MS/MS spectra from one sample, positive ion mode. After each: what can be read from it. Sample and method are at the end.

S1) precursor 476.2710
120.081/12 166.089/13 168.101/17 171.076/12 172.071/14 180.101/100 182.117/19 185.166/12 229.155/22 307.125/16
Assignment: Small ions: 120.081 C8H10N+. No confident formula. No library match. It comes off at 4.6 min.

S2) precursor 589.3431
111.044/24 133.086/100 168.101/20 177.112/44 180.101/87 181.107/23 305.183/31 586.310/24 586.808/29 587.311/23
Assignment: No confident formula. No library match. It comes off at 4.8 min.

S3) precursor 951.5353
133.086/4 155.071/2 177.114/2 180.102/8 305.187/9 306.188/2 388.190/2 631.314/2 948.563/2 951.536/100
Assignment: Tentative composition C41H84NaO22+. This ion alone may not settle the call. It comes off at 4.6 min.
Peaks: 951.536 C41H84NaO22+ (precursor) | 631.314 C25H52NaO16+ | 155.071 C8H11O3+ | 133.086 C6H13O3+

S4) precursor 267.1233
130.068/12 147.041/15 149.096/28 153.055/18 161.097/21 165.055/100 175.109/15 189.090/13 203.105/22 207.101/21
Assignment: Tentative composition C14H19O5+. It comes off at 4.9 min.
Structure candidates for C14H18O5 [M+H]+, most likely first: 6-(2,5-dimethoxyphenyl)-6-oxohexanoic acid, COc1ccc(OC)c(C(=O)CCCCC(=O)O)c1, p=0.10 | 6-(2,3-dimethoxyphenyl)-6-oxohexanoic acid, COc1cccc(C(=O)CCCCC(=O)O)c1OC, p=0.03 | COc1c(CC=C(C)C)c(O)cc(O)c1CC(=O)O, p=0.03 | other, p=0.84
Peaks: 207.101 C12H15O3+ | 203.105 C13H15O2+ | 189.090 C12H13O2+ | 165.055 C9H9O3+ | 161.097 C11H13O+ | 153.055 C8H9O3+ | 149.096 C10H13O+

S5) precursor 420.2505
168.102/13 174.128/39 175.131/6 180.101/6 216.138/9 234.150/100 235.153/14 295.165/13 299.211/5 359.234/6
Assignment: Tentative composition C22H34N3O5+. It comes off at 4.9 min.
Peaks: 359.234 C21H31N2O3+ | 299.211 C19H27N2O+ | 295.165 C15H23N2O4+ | 234.150 C14H20NO2+ | 216.138 C14H18NO+ | 174.128 C12H16N+ | 168.102 C9H14NO2+

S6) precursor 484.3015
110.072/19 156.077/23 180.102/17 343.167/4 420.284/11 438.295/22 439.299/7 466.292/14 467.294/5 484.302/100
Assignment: Precursor loses H2O to 466.292, CH2O2 to 438.295, CH2O2 + H2O to 420.284. No confident formula. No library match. It comes off at 4.8 min.

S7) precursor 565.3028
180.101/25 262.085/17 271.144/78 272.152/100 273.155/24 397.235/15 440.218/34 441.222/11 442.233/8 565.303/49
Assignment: Tentative composition C31H41N4O6+. It comes off at 4.9 min.
Peaks: 565.303 C31H41N4O6+ (precursor) | 271.144 C16H19N2O2+ | 262.085 C17H12NO2+

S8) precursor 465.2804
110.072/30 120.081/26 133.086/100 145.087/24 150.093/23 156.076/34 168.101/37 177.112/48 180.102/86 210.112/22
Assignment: Small ions: 120.081 C8H10N+. Possible markers: 120.081 (phenylalanine immonium). No confident formula. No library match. It comes off at 4.6 min.

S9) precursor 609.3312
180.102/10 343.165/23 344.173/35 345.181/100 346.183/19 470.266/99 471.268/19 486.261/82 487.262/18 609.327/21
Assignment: Tentative composition C33H45N4O7+. It comes off at 4.8 min.
Peaks: 609.327 C33H45N4O7+ (precursor) | 343.165 C19H23N2O4+

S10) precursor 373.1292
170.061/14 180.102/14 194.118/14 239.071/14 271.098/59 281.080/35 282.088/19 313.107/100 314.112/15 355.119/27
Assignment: Tentative composition C18H22NaO7+. This scan alone may not settle the call. It comes off at 5.0 min.
Peaks: 271.098 C16H15O4+ | 239.071 C15H11O3+

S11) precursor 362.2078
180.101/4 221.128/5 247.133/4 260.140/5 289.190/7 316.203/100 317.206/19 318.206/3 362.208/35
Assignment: Tentative composition C19H28N3O4+. It comes off at 5.0 min.
Peaks: 362.208 C19H28N3O4+ (precursor) | 316.203 C18H26N3O2+ | 289.190 C17H25N2O2+ | 260.140 C14H18N3O2+ | 221.128 C12H17N2O2+

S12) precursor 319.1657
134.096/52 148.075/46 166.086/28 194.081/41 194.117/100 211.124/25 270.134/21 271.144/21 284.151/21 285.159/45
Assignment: Tentative composition C17H23N2O4+. It comes off at 5.0 min.
Peaks: 271.144 C16H19N2O2+ | 211.124 C14H15N2+ | 194.117 C11H16NO2+ | 194.081 C10H12NO3+ | 166.086 C9H12NO2+ | 148.075 C9H10NO+ | 134.096 C9H12N+

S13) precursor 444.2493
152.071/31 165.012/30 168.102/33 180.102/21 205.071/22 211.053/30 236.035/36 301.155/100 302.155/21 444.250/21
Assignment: Ion C24H34N3O5+, likely [M+H]+ of C24H33N3O5; structure open. It comes off at 4.7 min.
Peaks: 444.250 C24H34N3O5+ (precursor) | 301.155 C17H21N2O3+ | 168.102 C9H14NO2+ | 152.071 C8H10NO2+

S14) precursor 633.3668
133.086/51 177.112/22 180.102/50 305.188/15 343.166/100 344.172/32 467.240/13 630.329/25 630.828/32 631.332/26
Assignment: No confident formula. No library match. It comes off at 4.9 min.

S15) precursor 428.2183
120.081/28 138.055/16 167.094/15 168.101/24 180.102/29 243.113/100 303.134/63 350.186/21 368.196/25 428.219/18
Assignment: Precursor loses C2H4O2 to 368.196. Small ions: 120.081 C8H10N+. Possible markers: 120.081 (phenylalanine immonium). No confident formula. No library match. It comes off at 4.9 min.

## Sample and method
Listed for the study as a whole: Homo sapiens, Rattus norvegicus
Mass spectrometer: maXis
Preparation in this study: Stool extracts, C18 reversed-phase UHPLC, Bruker maXis Impact QTOF, positive polarity LC-MS/MS.
Material: stool
Method: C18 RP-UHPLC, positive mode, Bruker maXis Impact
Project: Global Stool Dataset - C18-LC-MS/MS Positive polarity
